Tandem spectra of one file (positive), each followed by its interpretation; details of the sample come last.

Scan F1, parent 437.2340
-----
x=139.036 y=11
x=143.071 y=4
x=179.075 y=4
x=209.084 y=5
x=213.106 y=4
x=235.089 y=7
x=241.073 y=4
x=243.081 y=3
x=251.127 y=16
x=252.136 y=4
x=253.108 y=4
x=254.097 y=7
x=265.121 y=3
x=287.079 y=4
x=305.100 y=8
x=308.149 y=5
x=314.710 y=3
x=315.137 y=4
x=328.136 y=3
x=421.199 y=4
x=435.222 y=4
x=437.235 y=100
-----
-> Tentative composition C18H38NaO10+. Another ion of the same compound would help confirm this. Eluted at 2.7 min.

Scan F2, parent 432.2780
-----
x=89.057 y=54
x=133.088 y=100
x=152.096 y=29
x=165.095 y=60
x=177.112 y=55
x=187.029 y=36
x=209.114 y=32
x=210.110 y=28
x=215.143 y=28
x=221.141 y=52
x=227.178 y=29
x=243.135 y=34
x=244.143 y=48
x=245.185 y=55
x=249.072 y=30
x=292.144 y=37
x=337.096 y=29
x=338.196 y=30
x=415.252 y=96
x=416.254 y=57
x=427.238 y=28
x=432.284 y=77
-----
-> Tentative composition C18H42NO10+. A better scan would help confirm this. Eluted at 2.6 min.

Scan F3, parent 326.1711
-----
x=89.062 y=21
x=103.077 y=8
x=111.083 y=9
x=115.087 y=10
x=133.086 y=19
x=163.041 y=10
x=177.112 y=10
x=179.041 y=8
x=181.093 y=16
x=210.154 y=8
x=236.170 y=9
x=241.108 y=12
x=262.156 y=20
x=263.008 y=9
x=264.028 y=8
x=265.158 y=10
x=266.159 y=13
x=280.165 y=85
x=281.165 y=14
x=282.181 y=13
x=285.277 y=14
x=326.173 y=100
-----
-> Tentative composition C15H24N3O5+. This spectrum alone may not be enough to confirm it. Eluted at 2.4 min.
Annotated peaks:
- 326.173 precursor
- 282.181 C14H24N3O3+
- 280.165 C14H22N3O3+
- 262.156 C14H20N3O2+
- 241.108 C12H17O5+
- 177.112 C8H17O4+
- 133.086 C6H13O3+
- 115.087 C5H11N2O+

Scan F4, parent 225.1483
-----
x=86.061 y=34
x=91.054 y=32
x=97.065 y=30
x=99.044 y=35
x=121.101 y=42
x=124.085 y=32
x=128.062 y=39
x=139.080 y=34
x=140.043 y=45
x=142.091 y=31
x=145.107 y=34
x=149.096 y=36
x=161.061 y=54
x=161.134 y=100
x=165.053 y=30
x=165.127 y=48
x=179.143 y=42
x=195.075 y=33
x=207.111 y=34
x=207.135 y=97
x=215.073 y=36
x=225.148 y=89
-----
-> Tentative composition C13H21O3+. Some main peaks are unassigned, so the spectrum may be mixed. Eluted at 2.7 min.

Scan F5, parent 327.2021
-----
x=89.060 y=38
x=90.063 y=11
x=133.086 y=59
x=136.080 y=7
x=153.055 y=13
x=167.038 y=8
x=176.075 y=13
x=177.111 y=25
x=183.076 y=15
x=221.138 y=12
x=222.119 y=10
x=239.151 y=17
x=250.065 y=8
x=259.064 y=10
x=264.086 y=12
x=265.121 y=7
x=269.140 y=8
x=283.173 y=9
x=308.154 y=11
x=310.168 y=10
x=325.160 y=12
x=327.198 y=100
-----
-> Fragments with one fitting formula: 89.060 C4H9O2+. Often a marker: 89.060 (polyethylene glycol unit); isomers are possible. Eluted at 2.5 min.

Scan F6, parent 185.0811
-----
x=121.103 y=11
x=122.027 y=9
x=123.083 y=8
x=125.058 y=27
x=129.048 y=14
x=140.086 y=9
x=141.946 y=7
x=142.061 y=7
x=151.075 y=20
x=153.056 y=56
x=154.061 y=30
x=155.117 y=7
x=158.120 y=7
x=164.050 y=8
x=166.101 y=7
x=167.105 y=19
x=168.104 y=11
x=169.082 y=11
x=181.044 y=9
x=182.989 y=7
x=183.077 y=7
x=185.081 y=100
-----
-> Likely formula C9H12O4 ([M+H]+, ion C9H13O4+). Eluted at 2.5 min.

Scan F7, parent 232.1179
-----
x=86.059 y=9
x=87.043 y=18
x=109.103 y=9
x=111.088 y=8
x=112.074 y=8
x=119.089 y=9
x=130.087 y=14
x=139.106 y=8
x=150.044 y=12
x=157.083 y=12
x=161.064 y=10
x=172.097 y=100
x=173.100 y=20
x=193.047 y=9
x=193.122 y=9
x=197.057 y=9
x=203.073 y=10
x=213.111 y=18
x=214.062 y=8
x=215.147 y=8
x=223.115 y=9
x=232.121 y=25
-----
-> Tentative composition C10H18NO5+. Eluted at 2.7 min.
Candidates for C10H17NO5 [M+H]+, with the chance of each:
- 2-[acetyl(2-acetyloxyethyl)amino]ethyl acetate, CC(=O)OCCN(CCOC(C)=O)C(C)=O (11%)
- CC(=O)OC1CCC[N+]2([O-])CC(O)C(O)C12 (in silico) (5%)
- not listed (84%)
Annotated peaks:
- 172.097 C8H14NO3+
- 130.087 C6H12NO2+
- 86.059 C4H8NO+

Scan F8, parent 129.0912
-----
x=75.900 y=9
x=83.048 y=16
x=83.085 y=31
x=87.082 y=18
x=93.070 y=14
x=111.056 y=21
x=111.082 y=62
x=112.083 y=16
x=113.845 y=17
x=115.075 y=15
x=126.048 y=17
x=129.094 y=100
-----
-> Mass differences fit H2O to 111.082, 2 H2O to 93.070, CH2O2 to 83.085. Fragments with one fitting formula: 111.082 C7H11O+, 87.082 C5H11O+, 83.085 C6H11+. Eluted at 2.4 min.

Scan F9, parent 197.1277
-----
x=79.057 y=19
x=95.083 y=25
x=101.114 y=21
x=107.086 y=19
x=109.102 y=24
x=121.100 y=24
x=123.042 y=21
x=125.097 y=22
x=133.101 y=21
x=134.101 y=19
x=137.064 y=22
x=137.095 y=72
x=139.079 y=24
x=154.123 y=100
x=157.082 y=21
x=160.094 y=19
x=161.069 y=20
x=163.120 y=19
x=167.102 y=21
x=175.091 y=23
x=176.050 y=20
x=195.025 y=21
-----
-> Tentative composition C10H17N2O2+. A better scan would help confirm this. Eluted at 2.8 min.

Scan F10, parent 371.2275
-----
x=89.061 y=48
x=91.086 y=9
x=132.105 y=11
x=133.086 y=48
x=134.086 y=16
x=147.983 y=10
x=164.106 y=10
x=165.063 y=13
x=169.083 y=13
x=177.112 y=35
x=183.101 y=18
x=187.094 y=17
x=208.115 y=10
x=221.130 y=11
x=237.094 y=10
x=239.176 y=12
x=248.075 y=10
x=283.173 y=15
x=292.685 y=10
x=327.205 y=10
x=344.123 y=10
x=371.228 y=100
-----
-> Fragments with one fitting formula: 91.086 C3H11N2O+, 89.061 C4H9O2+. Often a marker: 89.061 (polyethylene glycol unit); isomers are possible. Eluted at 2.6 min.

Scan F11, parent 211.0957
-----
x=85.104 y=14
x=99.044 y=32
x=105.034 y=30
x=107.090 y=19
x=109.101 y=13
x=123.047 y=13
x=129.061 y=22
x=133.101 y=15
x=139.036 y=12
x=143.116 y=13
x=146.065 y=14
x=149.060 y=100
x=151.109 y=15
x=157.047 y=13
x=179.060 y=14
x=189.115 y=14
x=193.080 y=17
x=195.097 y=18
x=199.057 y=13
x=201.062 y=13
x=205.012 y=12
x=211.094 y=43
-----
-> Tentative composition C11H15O4+. A better scan would help confirm this. Some main peaks are unassigned, so the spectrum may be mixed. Eluted at 2.7 min.

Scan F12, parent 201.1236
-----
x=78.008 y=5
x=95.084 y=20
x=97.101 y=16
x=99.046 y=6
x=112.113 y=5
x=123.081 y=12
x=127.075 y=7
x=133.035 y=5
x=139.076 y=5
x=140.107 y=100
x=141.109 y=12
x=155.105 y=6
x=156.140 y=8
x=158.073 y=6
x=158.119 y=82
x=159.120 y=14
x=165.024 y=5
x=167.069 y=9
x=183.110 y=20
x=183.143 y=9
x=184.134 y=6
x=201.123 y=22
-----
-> Likely formula C9H16N2O3 ([M+H]+, ion C9H17N2O3+). Eluted at 2.4 min.
Annotated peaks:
- 201.123 precursor
- 158.119 C8H16NO2+
- 140.107 C8H14NO+
- 139.076 C8H11O2+
- 127.075 C7H11O2+
- 123.081 C8H11O+
- 112.113 C7H14N+
- 97.101 C7H13+
- 95.084 C7H11+

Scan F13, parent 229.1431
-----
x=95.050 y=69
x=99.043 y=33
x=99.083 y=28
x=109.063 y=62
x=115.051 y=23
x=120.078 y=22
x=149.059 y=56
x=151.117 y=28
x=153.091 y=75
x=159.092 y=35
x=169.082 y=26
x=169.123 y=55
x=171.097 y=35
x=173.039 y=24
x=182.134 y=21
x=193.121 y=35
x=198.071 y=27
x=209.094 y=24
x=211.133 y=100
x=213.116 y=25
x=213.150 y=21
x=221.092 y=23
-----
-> Tentative composition C12H21O4+. Some main peaks are unassigned, so the spectrum may be mixed. Eluted at 2.6 min.

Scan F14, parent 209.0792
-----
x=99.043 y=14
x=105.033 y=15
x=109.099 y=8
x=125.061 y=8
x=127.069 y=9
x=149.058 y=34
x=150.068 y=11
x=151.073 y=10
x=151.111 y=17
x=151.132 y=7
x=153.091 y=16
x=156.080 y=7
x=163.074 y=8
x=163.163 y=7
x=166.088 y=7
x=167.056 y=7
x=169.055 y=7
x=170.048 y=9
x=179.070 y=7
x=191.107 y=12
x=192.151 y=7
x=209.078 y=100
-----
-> Tentative composition C9H14NaO4+. Eluted at 2.6 min.

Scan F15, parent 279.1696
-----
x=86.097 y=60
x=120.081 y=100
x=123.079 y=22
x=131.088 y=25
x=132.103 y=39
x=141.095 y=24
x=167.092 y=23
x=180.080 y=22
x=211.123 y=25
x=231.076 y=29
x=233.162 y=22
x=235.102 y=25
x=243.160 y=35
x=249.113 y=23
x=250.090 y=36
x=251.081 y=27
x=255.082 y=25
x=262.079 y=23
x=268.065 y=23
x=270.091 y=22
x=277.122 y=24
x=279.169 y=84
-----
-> Ion formula C15H23N2O3+; adduct and structure open. A better scan would help confirm this. Eluted at 2.7 min.

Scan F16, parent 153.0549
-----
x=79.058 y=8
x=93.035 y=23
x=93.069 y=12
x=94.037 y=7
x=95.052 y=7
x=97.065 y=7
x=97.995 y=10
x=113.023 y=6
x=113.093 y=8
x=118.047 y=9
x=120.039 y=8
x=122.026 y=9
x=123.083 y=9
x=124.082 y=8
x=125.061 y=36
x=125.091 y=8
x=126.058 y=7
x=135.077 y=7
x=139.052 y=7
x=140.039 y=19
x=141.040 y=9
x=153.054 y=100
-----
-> Likely formula C8H8O3 ([M+H]+, ion C8H9O3+). Eluted at 2.7 min.

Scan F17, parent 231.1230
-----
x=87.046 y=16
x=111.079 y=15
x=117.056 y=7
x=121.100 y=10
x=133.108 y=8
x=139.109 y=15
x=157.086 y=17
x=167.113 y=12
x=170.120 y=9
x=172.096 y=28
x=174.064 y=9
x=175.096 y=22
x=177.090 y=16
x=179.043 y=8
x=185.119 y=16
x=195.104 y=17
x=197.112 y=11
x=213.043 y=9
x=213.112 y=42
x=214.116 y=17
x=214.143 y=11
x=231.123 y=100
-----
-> Tentative composition C11H19O5+. Eluted at 2.8 min.

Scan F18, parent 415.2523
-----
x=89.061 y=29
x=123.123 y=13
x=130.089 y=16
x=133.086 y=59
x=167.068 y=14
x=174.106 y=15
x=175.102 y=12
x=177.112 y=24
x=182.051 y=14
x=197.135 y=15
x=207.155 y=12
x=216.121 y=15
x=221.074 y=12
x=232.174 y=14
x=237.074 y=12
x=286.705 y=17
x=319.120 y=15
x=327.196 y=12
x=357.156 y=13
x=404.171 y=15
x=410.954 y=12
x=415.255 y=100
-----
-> Tentative composition C18H39O10+. A better scan would help confirm this. Some main peaks are unassigned, so the spectrum may be mixed. Eluted at 2.7 min.

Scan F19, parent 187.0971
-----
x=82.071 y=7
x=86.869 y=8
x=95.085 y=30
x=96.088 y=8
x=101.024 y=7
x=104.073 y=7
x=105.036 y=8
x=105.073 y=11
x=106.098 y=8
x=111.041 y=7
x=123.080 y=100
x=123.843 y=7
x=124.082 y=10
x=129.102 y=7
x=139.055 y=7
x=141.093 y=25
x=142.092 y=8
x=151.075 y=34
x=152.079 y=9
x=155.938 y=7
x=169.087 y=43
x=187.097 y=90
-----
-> Likely formula C9H14O4 ([M+H]+, ion C9H15O4+). Eluted at 2.6 min.
Annotated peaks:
- 187.097 precursor
- 169.087 C9H13O3+
- 151.075 C9H11O2+
- 141.093 C8H13O2+
- 123.080 C8H11O+
- 101.024 C4H5O3+
- 95.085 C7H11+

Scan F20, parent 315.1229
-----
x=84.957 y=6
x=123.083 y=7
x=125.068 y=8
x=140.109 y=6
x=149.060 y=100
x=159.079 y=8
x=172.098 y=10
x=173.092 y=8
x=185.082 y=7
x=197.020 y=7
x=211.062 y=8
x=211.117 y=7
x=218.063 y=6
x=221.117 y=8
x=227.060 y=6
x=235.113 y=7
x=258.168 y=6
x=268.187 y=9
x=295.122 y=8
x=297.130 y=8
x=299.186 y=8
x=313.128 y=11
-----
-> Tentative composition C18H19O5+. Eluted at 2.7 min.
Annotated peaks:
- 235.113 C17H15O+
- 211.062 C10H11O5+
- 185.082 C9H13O4+
- 159.079 C11H11O+
- 149.060 C9H9O2+

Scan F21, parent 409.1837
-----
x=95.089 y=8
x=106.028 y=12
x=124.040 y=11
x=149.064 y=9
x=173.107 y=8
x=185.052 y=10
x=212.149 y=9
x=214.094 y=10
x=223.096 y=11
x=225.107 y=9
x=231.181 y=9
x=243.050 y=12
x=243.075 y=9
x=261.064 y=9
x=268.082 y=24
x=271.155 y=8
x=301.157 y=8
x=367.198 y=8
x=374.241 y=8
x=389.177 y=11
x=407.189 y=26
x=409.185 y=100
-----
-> Ion formula C16H34KO9+; adduct and structure open. Another ion of the same compound would help confirm this. Eluted at 2.7 min.

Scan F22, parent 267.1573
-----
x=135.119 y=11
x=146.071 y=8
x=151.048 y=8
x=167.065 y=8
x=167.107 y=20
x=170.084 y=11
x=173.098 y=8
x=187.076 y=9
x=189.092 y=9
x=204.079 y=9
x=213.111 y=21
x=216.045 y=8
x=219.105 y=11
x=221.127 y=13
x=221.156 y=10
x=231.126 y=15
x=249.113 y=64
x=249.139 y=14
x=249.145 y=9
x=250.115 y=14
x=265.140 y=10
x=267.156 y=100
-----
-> Tentative composition C13H24NaO4+. Another ion of the same compound would help confirm this. Eluted at 2.8 min.

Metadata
Species: Homo sapiens
Instrument: maXis (Bruker Daltonics maXis series)
Preparation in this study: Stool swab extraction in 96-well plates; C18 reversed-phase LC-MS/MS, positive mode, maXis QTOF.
Sample metadata: material: human stool
Data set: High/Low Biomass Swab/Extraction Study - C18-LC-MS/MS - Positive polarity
